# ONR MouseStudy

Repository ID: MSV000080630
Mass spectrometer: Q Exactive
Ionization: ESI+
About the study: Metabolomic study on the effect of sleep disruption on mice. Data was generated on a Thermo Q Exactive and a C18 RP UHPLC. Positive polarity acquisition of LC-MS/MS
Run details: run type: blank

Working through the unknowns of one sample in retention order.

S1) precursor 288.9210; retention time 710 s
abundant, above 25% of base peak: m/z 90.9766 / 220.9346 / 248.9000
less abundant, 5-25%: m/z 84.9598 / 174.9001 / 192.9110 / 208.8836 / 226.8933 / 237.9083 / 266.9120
Reads as inorganic or metal-containing ion.

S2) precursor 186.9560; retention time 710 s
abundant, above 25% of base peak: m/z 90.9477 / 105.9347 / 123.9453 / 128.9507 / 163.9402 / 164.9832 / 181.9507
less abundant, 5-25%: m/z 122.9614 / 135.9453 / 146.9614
Reads as inorganic or metal-containing ion.

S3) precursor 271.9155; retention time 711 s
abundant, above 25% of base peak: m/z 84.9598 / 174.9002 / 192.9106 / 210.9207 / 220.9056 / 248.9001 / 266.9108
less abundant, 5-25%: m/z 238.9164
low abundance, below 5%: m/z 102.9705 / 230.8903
Reads as inorganic or metal-containing ion.

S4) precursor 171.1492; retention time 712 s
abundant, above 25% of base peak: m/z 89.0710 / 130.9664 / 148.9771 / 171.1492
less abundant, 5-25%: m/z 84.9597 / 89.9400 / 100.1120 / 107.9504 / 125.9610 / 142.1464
Ion C9H19N2O+, likely [M+H]+ of C9H18N2O; structure open. Much of the strong signal is not assigned to this ion.

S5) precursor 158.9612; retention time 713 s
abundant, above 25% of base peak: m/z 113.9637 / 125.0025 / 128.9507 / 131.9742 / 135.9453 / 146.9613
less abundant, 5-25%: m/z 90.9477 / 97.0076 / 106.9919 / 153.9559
Reads as inorganic or metal-containing ion.

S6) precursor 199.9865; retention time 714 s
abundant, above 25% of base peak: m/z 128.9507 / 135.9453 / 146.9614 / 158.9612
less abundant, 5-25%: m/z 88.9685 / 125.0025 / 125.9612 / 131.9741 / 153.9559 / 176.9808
Reads as inorganic or metal-containing ion.

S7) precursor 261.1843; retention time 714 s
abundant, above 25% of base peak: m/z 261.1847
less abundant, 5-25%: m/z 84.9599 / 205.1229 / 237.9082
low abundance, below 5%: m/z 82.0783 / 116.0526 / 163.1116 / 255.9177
Ion formula C17H25O2+; adduct and structure open. A better scan would help confirm this.

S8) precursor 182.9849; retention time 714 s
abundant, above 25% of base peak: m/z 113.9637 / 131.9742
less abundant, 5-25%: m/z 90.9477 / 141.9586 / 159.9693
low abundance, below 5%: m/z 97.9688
Reads as inorganic or metal-containing ion.

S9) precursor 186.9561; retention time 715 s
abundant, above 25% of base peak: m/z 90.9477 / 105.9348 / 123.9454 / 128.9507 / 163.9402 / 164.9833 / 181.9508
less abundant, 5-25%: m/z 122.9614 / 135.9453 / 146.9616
Reads as inorganic or metal-containing ion.

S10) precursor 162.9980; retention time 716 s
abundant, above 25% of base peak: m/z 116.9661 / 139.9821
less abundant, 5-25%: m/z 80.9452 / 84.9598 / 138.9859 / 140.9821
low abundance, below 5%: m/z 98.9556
Reads as inorganic or metal-containing ion.

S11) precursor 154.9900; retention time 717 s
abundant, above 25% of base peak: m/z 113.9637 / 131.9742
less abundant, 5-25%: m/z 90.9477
Reads as inorganic or metal-containing ion.

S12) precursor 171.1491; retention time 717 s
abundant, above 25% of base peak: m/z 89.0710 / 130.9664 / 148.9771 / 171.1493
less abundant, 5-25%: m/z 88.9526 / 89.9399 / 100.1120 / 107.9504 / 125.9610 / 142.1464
Ion C9H19N2O+, likely [M+H]+ of C9H18N2O; structure open. Much of the strong signal is not assigned to this ion.

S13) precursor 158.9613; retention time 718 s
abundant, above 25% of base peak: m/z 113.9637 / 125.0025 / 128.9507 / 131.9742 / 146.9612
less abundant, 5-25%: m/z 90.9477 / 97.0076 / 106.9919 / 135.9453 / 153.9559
Reads as inorganic or metal-containing ion.

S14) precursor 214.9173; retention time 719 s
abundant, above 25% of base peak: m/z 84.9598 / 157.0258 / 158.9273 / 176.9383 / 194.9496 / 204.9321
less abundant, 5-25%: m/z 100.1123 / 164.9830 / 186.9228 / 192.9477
Reads as inorganic or metal-containing ion.

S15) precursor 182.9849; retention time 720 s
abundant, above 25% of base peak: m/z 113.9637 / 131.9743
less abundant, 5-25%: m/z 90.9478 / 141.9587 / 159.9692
Reads as inorganic or metal-containing ion.

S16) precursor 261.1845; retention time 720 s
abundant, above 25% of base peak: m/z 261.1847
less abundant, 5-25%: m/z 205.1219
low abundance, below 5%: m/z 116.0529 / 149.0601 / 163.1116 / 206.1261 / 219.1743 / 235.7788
Ion C17H25O2+, likely [M+H]+ of C17H24O2; structure open.
Fragment ions: 149.0601: C9H9O2+; 163.1116: C11H15O+; 205.1219: C13H17O2+; 219.1743: C15H23O+; 261.1847: precursor
